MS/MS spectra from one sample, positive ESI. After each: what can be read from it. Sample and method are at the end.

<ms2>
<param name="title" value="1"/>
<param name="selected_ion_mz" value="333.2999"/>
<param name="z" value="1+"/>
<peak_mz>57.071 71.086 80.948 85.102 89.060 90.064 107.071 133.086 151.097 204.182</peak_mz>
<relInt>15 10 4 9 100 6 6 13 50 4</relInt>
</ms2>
Tentatively 2-[2-(2-tridecoxyethoxy)ethoxy]ethanol, CCCCCCCCCCCCCOCCOCCOCCO or a related isomer (C19H40O4, [M+H]+). Eluted at 6.3 min.
Candidates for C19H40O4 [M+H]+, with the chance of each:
- 0.63 2-[2-(2-tridecoxyethoxy)ethoxy]ethanol, CCCCCCCCCCCCCOCCOCCOCCO
- 0.04 2-[2-[2-(11-methyldodecoxy)ethoxy]ethoxy]ethanol, CC(C)CCCCCCCCCCOCCOCCOCCO
- 0.33 none of these
Assigned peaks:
- 57.071 C4H9+
- 71.086 C5H11+
- 85.102 C6H13+
- 107.071 C4H11O3+
- 151.097 C6H15O4+ (loss of C13H26)

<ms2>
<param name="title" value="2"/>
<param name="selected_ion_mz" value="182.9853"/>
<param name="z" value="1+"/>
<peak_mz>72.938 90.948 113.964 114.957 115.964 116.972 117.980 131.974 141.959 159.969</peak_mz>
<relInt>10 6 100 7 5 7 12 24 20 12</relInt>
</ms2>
Likely inorganic or metal-containing ion. Eluted at 6.3 min.

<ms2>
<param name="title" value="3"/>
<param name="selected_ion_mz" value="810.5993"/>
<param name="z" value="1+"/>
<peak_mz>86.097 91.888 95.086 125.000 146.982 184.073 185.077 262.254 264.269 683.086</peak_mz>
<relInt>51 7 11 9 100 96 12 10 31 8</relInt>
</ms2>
Composition C46H85NO8P+; not identified further. Likely class: Glycerophospholipids. This scan alone may not settle the call. Eluted at 6.5 min.
Assigned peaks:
- 86.097 C5H12N+
- 95.086 C7H11+
- 125.000 C2H6O4P+
- 184.073 C5H15NO4P+
- 262.254 C18H32N+
- 264.269 C18H34N+

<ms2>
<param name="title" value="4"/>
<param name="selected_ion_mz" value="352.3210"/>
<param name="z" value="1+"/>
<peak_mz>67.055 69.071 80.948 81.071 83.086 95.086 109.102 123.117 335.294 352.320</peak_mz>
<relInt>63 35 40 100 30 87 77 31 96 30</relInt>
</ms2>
Ion C22H42NO2+, likely [M+NH4]+ of C22H38O2; structure open. Eluted at 6.4 min.
Assigned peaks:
- 67.055 C5H7+
- 69.071 C5H9+
- 81.071 C6H9+
- 83.086 C6H11+
- 95.086 C7H11+
- 109.102 C8H13+
- 123.117 C9H15+
- 335.294 C22H39O2+ (loss of NH3)
- 352.320 C22H42NO2+ (precursor)

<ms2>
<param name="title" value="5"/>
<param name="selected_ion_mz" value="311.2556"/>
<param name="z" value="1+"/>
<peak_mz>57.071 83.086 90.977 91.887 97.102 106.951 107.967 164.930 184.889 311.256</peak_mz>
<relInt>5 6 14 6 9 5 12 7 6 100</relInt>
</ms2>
Composition C17H36NaO3+; not identified further. This ion alone may not settle the call. Eluted at 6.4 min.

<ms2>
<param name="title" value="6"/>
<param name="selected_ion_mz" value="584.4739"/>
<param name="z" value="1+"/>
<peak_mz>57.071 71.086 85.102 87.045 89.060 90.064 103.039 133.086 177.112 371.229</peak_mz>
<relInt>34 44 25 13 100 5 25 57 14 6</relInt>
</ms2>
Tentatively CCCCCCCCCCCCCCOCCOCCOCCOCCOCCOCCOCCOCCO or a related isomer (C30H62O9, [M+NH4]+). Eluted at 6.2 min.
Candidates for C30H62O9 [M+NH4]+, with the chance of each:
- 0.50 CCCCCCCCCCCCCCOCCOCCOCCOCCOCCOCCOCCOCCO
- 0.50 none of these
Assigned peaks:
- 57.071 C4H9+
- 71.086 C5H11+
- 85.102 C6H13+
- 87.045 C4H7O2+
- 89.060 C4H9O2+
- 103.039 C4H7O3+
- 133.086 C6H13O3+
- 177.112 C8H17O4+
- 371.229 C16H35O9+

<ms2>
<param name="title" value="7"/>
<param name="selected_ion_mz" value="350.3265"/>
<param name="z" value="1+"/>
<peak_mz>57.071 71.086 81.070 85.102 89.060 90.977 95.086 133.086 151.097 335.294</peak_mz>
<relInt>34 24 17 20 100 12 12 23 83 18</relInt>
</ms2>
Tentatively 2-[2-(2-tridecoxyethoxy)ethoxy]ethanol, CCCCCCCCCCCCCOCCOCCOCCO or a related isomer (C19H40O4, [M+NH4]+). Eluted at 6.4 min.
Candidates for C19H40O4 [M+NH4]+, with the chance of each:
- 0.55 2-[2-(2-tridecoxyethoxy)ethoxy]ethanol, CCCCCCCCCCCCCOCCOCCOCCO
- 0.07 2-[2-[2-(11-methyldodecoxy)ethoxy]ethoxy]ethanol, CC(C)CCCCCCCCCCOCCOCCOCCO
- 0.38 none of these
Assigned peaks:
- 57.071 C4H9+
- 71.086 C5H11+
- 81.070 C6H9+
- 85.102 C6H13+
- 95.086 C7H11+
- 151.097 C6H15O4+ (loss of C13H29N)

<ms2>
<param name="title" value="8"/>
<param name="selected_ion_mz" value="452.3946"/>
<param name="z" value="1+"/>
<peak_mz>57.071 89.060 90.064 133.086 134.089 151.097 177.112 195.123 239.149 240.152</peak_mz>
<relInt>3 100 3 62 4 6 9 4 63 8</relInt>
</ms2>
Likely CCCCCCCCCCCCCCOCCOCCOCCOCCOCCO or a close isomer (C24H50O6, [M+NH4]+). Eluted at 6.6 min.
Candidates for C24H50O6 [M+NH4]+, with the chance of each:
- 0.75 CCCCCCCCCCCCCCOCCOCCOCCOCCOCCO
- 0.25 none of these
Assigned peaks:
- 151.097 C6H15O4+
- 195.123 C8H19O5+
- 239.149 C10H23O6+

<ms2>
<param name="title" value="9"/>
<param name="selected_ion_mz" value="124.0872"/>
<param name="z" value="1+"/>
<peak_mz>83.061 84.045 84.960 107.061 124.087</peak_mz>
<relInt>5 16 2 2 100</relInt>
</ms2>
Ion formula probably C6H10N3+. Eluted at 6.4 min.

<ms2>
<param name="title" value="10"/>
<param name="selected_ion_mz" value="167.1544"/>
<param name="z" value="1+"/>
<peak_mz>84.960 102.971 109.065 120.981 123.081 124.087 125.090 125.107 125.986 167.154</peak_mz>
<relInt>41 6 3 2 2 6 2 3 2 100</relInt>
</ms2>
Likely inorganic or metal-containing ion. This scan alone may not settle the call. Eluted at 6.5 min.

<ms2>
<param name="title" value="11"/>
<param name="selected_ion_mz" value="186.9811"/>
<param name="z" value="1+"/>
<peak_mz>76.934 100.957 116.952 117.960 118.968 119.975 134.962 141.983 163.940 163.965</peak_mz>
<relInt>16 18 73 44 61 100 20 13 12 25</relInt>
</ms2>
Likely inorganic or metal-containing ion. Eluted at 6.4 min.

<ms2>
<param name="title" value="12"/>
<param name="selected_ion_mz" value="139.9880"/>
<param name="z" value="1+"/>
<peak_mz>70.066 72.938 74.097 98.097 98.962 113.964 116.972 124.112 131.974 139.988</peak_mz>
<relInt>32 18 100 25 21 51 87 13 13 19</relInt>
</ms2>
Likely inorganic or metal-containing ion. This scan alone may not settle the call. Eluted at 6.4 min.

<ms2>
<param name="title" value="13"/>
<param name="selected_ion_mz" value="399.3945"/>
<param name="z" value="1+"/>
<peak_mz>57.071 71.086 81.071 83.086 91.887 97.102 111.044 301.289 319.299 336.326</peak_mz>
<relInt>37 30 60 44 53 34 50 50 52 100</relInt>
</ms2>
Small ions: 111.044 C6H7O2+, 97.102 C7H13+, 81.071 C6H9+. Eluted at 6.2 min.

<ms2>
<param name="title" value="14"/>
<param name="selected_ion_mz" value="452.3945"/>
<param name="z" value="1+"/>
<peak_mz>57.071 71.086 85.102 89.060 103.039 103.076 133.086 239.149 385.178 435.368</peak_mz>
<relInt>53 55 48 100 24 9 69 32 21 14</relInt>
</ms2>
Tentatively CCCCCCCCCCCCCCOCCOCCOCCOCCOCCO or a related isomer (C24H50O6, [M+NH4]+). Eluted at 6.2 min.
Candidates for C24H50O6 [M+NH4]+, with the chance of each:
- 0.57 CCCCCCCCCCCCCCOCCOCCOCCOCCOCCO
- 0.43 none of these
Assigned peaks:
- 57.071 C4H9+
- 71.086 C5H11+
- 85.102 C6H13+
- 103.039 C4H7O3+
- 103.076 C5H11O2+
- 239.149 C10H23O6+
- 435.368 C24H51O6+ (loss of NH3)

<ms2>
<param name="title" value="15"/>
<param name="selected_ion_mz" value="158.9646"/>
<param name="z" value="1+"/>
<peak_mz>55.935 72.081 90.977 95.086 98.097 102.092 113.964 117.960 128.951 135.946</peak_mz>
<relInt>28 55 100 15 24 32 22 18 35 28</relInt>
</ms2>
Likely inorganic or metal-containing ion. This scan alone may not settle the call. Eluted at 6.3 min.

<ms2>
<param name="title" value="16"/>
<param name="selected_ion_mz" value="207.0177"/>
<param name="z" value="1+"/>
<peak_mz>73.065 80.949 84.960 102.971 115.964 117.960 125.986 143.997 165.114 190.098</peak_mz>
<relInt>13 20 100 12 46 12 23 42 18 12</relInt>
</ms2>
Likely inorganic or metal-containing ion. Eluted at 6.4 min.

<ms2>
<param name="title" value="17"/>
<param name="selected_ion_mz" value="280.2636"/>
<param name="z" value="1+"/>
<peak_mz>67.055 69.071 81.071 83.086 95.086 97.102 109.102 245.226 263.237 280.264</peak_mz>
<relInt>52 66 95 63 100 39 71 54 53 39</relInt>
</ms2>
A weak lead: FA 18:2 amide, C18H33NO, [M+H]+. Eluted at 6.2 min.
Assigned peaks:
- 67.055 C5H7+
- 69.071 C5H9+
- 81.071 C6H9+ (loss of C12H25NO)
- 83.086 C6H11+ (loss of C12H23NO)
- 95.086 C7H11+ (loss of C11H23NO)
- 97.102 C7H13+ (loss of C11H21NO)
- 109.102 C8H13+ (loss of C10H21NO)
- 245.226 C18H29+ (loss of H2O + NH3)
- 263.237 C18H31O+ (loss of NH3)
- 280.264 C18H34NO+ (precursor)

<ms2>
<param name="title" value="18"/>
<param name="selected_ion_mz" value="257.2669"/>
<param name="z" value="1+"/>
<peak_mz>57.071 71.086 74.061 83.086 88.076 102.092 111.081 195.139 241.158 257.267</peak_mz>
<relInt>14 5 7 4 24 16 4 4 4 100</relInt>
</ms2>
Ion C16H34NO+, likely [M+H]+ of C16H33NO; structure open. What was isolated is the M+1 isotope of that ion. Eluted at 6.5 min.

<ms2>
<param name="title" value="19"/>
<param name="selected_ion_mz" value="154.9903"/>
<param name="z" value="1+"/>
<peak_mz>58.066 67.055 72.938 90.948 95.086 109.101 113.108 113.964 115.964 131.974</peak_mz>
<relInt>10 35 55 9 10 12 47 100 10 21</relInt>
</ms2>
Reads as iron adduct ion (FeC4H7N2O+). Eluted at 6.4 min.

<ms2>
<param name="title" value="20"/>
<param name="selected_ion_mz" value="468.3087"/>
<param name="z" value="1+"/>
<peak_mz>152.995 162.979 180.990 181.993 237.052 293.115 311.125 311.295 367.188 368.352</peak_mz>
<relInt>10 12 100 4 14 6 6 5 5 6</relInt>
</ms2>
Ion C22H47NO7P+, likely [M+NH4]+ of C22H43O7P; structure open. Eluted at 6.2 min.
Assigned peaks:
- 152.995 C3H6O5P+
- 162.979 C4H4O5P+
- 180.990 C4H6O6P+
- 237.052 C8H14O6P+
- 311.295 C20H39O2+ (loss of C2H8NO5P)
- 367.188 C16H32O7P+ (loss of C6H15N)

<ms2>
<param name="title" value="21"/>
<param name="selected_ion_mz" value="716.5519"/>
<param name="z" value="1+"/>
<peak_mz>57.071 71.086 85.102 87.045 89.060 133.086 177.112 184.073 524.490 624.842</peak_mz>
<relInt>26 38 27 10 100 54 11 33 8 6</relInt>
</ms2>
Small ions: 133.086 C6H13O3+, 89.060 C4H9O2+, 87.045 C4H7O2+, 85.102 C6H13+, 71.086 C5H11+. Eluted at 6.2 min.

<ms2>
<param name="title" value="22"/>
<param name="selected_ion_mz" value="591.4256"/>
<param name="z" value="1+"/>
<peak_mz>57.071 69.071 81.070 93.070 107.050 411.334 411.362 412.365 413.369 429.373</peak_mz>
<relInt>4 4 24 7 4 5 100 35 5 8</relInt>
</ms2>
Tentatively CCC(CCC(C)C1CCC2C3C(=O)C=C4CC(OC5OC(CO)C(O)C(O)C5O)CCC4(C)C3CCC12C)C(C)C or a related isomer (C35H58O7, [M+H]+). Likely class: Steroids and steroid derivatives. Eluted at 6.6 min.
Candidates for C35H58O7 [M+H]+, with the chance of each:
- 0.64 CCC(CCC(C)C1CCC2C3C(=O)C=C4CC(OC5OC(CO)C(O)C(O)C5O)CCC4(C)C3CCC12C)C(C)C
- 0.36 none of these
Assigned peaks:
- 57.071 C4H9+
- 69.071 C5H9+
- 81.070 C6H9+
- 93.070 C7H9+
- 107.050 C7H7O+
- 411.362 C29H47O+ (loss of C6H12O6)
- 429.373 C29H49O2+ (loss of C6H10O5)

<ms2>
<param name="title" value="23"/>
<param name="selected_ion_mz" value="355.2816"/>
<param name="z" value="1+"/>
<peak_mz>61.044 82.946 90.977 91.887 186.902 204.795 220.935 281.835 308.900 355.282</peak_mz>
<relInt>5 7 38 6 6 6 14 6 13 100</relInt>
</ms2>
Composition C19H40NaO4+; not identified further. This ion alone may not settle the call. Eluted at 6.3 min.

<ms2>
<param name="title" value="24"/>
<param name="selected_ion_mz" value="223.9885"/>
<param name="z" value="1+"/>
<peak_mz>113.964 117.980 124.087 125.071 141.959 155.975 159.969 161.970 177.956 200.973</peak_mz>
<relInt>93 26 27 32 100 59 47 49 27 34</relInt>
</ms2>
Likely inorganic or metal-containing ion. Eluted at 6.2 min.

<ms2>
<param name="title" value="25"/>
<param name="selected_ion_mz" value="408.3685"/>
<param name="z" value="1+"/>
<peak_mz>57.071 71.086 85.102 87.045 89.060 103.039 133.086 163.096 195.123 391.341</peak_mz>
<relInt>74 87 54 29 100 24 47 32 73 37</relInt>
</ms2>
Tentatively 2-[2-[2-(2-tetradecoxyethoxy)ethoxy]ethoxy]ethanol, CCCCCCCCCCCCCCOCCOCCOCCOCCO or a related isomer (C22H46O5, [M+NH4]+). Eluted at 6.2 min.
Candidates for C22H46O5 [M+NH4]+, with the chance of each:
- 0.20 2-[2-[2-(2-tetradecoxyethoxy)ethoxy]ethoxy]ethanol, CCCCCCCCCCCCCCOCCOCCOCCOCCO
- 0.80 none of these
Assigned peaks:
- 57.071 C4H9+
- 71.086 C5H11+
- 85.102 C6H13+
- 87.045 C4H7O2+
- 103.039 C4H7O3+
- 163.096 C7H15O4+
- 195.123 C8H19O5+

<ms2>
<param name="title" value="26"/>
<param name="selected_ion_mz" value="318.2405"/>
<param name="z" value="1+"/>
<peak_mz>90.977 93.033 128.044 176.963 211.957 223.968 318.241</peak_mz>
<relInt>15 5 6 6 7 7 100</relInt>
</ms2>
Composition C18H33NNaO2+; not identified further. This ion alone may not settle the call. Eluted at 6.3 min.

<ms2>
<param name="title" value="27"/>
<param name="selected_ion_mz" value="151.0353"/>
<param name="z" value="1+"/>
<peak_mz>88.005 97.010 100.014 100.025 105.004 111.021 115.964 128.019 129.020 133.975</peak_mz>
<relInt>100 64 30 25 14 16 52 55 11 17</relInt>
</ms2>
Reads as magnesium adduct ion (MgC5H7N2O2+). This scan alone may not settle the call. Eluted at 6.4 min.

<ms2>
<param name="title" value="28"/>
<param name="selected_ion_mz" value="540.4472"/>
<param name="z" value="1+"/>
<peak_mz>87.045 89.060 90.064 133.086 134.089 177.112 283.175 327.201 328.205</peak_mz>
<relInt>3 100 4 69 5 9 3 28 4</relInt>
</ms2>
Tentatively CCCCCCCCCCCCCCOCCOCCOCCOCCOCCOCCOCCO or a related isomer (C28H58O8, [M+NH4]+). Eluted at 6.6 min.
Candidates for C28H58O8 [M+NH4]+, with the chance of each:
- 0.60 CCCCCCCCCCCCCCOCCOCCOCCOCCOCCOCCOCCO
- 0.40 none of these
Assigned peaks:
- 327.201 C14H31O8+

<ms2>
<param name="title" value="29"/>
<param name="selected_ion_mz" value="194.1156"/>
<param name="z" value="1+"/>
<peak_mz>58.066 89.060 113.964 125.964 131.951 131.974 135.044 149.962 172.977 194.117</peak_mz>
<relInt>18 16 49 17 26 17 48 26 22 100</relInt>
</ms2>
Small ions: 89.060 C4H9O2+. Eluted at 6.3 min.

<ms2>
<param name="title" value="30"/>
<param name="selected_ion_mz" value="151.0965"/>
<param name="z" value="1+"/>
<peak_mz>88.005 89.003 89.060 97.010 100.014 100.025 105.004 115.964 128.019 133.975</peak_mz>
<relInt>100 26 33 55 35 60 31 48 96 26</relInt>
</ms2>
Ion C6H15O4+, likely [M+H]+ of C6H14O4; structure open. Some main peaks are unassigned, so the spectrum may be mixed. Eluted at 6.3 min.

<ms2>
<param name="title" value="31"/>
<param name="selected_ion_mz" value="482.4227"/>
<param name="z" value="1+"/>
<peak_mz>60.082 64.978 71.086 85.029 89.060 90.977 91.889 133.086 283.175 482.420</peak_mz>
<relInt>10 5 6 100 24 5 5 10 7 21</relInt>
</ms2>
Ion formula probably C29H56NO4+. Eluted at 6.4 min.
Assigned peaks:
- 60.082 C3H10N+
- 71.086 C5H11+
- 85.029 C4H5O2+
- 482.420 C29H56NO4+ (precursor)

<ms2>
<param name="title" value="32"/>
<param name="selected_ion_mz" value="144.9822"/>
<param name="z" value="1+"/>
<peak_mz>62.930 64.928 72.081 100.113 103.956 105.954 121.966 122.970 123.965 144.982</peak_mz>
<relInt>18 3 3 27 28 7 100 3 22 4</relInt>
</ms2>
Likely inorganic or metal-containing ion. Eluted at 6.6 min.

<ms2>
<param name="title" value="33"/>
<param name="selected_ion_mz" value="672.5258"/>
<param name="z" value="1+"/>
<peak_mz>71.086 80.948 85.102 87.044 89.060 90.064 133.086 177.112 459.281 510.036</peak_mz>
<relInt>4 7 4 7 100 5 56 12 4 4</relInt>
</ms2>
Ion C34H74NO11+, likely [M+NH4]+ of C34H70O11; structure open. Eluted at 6.5 min.
Candidates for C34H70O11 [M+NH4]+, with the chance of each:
- 0.28 CCCCCCCCCCCCCCOCCOCCOCCOCCOCCOCCOCCOCCOCCOCCO
- 0.05 CCCCCCCCCCCCC(C)OCCOCCOCCOCCOCCOCCOCCOCCOCCOCCO (in silico)
- 0.67 none of these
Assigned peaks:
- 71.086 C5H11+
- 87.044 C4H7O2+
- 89.060 C4H9O2+
- 133.086 C6H13O3+
- 177.112 C8H17O4+

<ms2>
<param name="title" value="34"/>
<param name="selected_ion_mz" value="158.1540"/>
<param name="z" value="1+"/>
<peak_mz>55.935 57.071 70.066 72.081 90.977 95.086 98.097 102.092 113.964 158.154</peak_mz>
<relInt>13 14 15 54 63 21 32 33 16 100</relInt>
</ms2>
Ion C9H20NO+, likely [M+H]+ of C9H19NO; structure open. Eluted at 6.5 min.
Candidates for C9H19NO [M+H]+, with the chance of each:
- 0.11 N-(2-methylpropyl)pentanamide, CCCCC(=O)NCC(C)C
- 0.08 3-methyl-N-(2-methylpropyl)butanamide, CC(C)CNC(=O)CC(C)C
- 0.04 N,N-dibutylformamide, CCCCN(C=O)CCCC
- 0.77 none of these
Assigned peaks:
- 57.071 C4H9+ (loss of C5H11NO)
- 70.066 C4H8N+ (loss of C5H12O)
- 72.081 C4H10N+ (loss of C5H10O)
- 95.086 C7H11+ (loss of C2H9NO)
- 98.097 C6H12N+ (loss of C3H8O)
- 102.092 C5H12NO+ (loss of C4H8)
- 158.154 C9H20NO+ (precursor)

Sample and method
Organism: Homo sapiens
MS platform: Q Exactive
Study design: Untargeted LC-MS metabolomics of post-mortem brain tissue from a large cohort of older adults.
Material: brain tissue
Dataset: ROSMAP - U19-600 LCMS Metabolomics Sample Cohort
